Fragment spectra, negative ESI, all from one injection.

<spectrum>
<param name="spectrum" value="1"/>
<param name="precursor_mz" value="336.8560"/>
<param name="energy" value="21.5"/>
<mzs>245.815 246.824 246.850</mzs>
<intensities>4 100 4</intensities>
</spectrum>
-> Likely inorganic or metal-containing ion. A better scan would help confirm this. Eluted at 1014 s.

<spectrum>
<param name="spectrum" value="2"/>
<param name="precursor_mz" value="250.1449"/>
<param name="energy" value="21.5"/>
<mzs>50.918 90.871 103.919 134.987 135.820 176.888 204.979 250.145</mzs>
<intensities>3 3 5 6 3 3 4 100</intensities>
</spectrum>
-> Likely inorganic or metal-containing ion. A better scan would help confirm this. Eluted at 1011 s.

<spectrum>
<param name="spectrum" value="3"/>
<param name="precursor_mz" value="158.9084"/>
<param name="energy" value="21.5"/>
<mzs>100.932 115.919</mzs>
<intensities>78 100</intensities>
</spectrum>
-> Likely inorganic or metal-containing ion. The spectrum may be mixed. Eluted at 1011 s.

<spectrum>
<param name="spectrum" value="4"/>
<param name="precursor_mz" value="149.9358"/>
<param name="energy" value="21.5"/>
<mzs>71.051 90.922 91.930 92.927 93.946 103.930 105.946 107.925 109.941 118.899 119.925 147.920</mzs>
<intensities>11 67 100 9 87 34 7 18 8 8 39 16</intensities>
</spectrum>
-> Likely inorganic or metal-containing ion. Eluted at 1010 s.

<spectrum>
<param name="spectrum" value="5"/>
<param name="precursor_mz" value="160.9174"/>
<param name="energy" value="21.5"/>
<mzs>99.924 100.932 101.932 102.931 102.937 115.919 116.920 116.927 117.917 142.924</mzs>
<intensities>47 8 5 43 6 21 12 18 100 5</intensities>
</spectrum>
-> Likely inorganic or metal-containing ion. The spectrum may be mixed. Eluted at 1013 s.

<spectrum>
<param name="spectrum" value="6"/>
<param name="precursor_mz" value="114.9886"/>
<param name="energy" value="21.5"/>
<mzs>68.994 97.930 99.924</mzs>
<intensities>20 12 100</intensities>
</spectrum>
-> Likely inorganic or metal-containing ion. A better scan would help confirm this. The spectrum may be mixed. Eluted at 1012 s.

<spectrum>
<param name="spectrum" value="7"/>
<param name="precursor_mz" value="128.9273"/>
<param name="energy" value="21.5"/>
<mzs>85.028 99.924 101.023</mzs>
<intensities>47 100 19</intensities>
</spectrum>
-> Likely inorganic or metal-containing ion. A better scan would help confirm this. The spectrum may be mixed. Eluted at 1012 s.

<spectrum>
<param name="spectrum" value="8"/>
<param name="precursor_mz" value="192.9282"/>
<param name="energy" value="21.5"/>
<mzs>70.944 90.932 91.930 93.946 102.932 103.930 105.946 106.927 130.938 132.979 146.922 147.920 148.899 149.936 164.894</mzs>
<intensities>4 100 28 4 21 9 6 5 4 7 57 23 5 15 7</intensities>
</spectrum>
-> Likely inorganic or metal-containing ion. Eluted at 1011 s.

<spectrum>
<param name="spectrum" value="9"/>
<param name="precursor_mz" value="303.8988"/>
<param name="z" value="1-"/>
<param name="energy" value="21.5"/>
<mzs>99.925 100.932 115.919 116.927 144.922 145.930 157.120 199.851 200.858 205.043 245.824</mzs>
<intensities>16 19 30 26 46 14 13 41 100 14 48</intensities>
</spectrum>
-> Likely inorganic or metal-containing ion. Eluted at 1012 s.

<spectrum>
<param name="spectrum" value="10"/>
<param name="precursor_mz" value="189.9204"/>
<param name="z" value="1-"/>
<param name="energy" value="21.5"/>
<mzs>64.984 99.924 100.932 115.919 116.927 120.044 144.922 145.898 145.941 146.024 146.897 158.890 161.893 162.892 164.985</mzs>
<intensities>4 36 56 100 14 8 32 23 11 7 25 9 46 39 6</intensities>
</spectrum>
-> Likely inorganic or metal-containing ion. Eluted at 1013 s.

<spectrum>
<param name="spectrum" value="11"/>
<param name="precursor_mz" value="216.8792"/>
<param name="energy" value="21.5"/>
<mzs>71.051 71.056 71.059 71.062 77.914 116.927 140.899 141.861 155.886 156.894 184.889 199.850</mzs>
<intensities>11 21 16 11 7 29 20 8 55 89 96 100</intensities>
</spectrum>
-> Likely inorganic or metal-containing ion. The spectrum may be mixed. Eluted at 1011 s.

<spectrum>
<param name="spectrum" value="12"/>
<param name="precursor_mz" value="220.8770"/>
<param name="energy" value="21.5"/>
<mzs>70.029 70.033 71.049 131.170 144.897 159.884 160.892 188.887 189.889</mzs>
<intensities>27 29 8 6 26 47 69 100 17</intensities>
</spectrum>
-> Likely inorganic or metal-containing ion. Eluted at 1014 s.

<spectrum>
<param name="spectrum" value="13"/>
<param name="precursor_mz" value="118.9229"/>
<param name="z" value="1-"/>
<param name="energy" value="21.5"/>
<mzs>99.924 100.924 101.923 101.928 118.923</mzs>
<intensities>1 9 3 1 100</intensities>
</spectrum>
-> Likely inorganic or metal-containing ion. The spectrum may be mixed. Eluted at 1013 s.

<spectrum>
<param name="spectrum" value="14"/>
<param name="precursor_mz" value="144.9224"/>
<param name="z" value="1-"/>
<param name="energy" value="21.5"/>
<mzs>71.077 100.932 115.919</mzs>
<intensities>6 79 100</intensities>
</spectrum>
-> Likely inorganic or metal-containing ion. Eluted at 1010 s.

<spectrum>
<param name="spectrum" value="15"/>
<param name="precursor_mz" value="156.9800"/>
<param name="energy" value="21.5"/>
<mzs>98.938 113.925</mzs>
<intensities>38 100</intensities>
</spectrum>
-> Likely inorganic or metal-containing ion. Eluted at 1012 s.

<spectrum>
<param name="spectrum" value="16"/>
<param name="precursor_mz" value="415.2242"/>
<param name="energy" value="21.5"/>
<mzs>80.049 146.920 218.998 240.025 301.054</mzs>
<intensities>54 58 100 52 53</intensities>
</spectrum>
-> Tentative composition C23H31N2O5-. This ion alone may not settle the call. Much of the strong signal is not assigned to this ion. Eluted at 1010 s.

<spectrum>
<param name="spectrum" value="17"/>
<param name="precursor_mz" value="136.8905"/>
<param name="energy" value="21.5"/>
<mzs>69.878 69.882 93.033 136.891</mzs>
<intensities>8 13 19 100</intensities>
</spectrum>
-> Likely inorganic or metal-containing ion. A better scan would help confirm this. Eluted at 1012 s.

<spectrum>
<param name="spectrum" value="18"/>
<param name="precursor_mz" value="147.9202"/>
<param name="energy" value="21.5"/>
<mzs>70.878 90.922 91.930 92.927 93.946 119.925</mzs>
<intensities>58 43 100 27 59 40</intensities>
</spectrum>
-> Likely inorganic or metal-containing ion. Eluted at 1013 s.

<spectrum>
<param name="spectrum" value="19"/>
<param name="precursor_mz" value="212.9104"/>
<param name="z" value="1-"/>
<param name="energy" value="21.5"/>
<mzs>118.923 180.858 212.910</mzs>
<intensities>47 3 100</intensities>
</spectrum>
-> Likely inorganic or metal-containing ion. Eluted at 1011 s.

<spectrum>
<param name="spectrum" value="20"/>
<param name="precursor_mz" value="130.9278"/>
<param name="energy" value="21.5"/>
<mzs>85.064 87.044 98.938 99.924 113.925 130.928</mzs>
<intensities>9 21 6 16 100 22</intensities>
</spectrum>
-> Likely inorganic or metal-containing ion. Eluted at 1010 s.

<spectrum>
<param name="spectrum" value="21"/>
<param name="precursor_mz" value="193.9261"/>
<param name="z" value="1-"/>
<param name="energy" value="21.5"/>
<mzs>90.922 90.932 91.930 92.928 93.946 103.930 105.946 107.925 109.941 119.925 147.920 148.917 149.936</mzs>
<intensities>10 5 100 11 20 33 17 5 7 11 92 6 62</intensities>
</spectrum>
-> Likely inorganic or metal-containing ion. Eluted at 1011 s.

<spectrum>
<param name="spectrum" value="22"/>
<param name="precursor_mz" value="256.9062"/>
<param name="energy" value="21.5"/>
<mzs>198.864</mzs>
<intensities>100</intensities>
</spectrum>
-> Likely inorganic or metal-containing ion. Eluted at 1012 s.

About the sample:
Species: Solanum lycopersicum
MS platform: Thermo Q Exactive Plus Orbitrap
Study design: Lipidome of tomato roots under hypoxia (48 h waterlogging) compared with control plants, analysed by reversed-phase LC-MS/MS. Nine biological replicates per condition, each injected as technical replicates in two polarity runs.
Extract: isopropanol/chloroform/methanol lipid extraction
Method: C30 reversed phase, negative mode
Material: roots
Treatment: control (no waterlogging)
Strain: Moneymaker
Dataset: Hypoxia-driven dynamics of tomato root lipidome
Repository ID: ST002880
